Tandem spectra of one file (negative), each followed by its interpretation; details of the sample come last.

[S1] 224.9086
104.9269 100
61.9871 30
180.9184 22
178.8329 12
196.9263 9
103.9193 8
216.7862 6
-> Likely inorganic or metal-containing ion. Elutes at 0.1 min. CE 30.

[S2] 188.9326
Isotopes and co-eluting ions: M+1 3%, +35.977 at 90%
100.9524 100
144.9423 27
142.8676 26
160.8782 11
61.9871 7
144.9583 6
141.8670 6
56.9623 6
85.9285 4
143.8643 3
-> Likely inorganic or metal-containing ion. Elutes at 0.1 min. CE 30.

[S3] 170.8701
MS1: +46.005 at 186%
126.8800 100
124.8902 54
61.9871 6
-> Likely inorganic or metal-containing ion. Elutes at 0.1 min. CE 30.

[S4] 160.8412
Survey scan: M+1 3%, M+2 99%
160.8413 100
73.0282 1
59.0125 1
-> Likely inorganic or metal-containing ion. This scan alone may not settle the call. Elutes at 0.3 min. CE 30.

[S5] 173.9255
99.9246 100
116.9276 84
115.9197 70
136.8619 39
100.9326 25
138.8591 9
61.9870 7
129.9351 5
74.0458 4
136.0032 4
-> Likely metal adduct ion. Elutes at 0.6 min. CE 30.

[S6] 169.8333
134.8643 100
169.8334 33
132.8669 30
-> Likely inorganic or metal-containing ion. Elutes at 0.7 min. CE 30.

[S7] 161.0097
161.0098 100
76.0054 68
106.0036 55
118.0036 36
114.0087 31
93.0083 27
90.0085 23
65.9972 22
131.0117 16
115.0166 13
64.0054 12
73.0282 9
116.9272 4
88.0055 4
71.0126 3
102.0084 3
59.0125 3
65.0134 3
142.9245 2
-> Precursor loses HNCO to 118.0036. The spectrum may be mixed. Elutes at 0.7 min. CE 30.

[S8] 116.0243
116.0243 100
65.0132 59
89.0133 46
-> Ion C6H2N3-, likely [M-H]- of C6H3N3; structure open. The spectrum may be mixed. Elutes at 0.8 min. CE 30.

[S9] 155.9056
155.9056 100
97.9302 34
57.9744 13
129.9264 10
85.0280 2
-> Likely inorganic or metal-containing ion. Elutes at 1.1 min. CE 30.

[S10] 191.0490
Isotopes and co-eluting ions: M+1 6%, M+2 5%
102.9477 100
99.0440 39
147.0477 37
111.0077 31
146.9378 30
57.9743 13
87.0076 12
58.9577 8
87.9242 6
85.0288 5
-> Unassigned. Elutes at 1.1 min. CE 30.

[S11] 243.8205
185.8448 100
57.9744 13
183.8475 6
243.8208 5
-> Likely inorganic or metal-containing ion. Elutes at 1.1 min. CE 30.

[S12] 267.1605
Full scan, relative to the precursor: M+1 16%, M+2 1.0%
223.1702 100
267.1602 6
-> Tentative composition C15H23O4-. Elutes at 1.1 min. CE 30.

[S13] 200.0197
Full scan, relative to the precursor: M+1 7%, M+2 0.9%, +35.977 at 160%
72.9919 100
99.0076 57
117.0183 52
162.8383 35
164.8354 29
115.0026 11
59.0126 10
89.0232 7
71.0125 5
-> Ranked ion formulas (unconfirmed): C7H6NO6-, score 0.82. The first would be C7H7NO6 as [M-H]-. Elutes at 1.2 min. CE 30.

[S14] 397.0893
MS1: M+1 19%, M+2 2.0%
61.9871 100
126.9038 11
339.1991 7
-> Ranked ion formulas (unconfirmed): C16H17N2O10-, score 0.30. Elutes at 1.2 min. CE 30.

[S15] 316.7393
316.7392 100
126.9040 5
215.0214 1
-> Likely inorganic or metal-containing ion. This scan alone may not settle the call. Elutes at 1.2 min. CE 30.

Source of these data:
Source: Arabidopsis thaliana
Instrument: Thermo Q Exactive HF hybrid Orbitrap
Preparation in this study: Lyophilized tissue extracted with methanol/MTBE/water; lipids on CSH C18 positive mode, polar metabolites on BEH amide HILIC in positive and negative mode, Thermo Q Exactive HF.
Method: HILIC amide, negative mode
Material: plant tissue
Dataset: Arabidopsis Nit1 knockout metabolomics
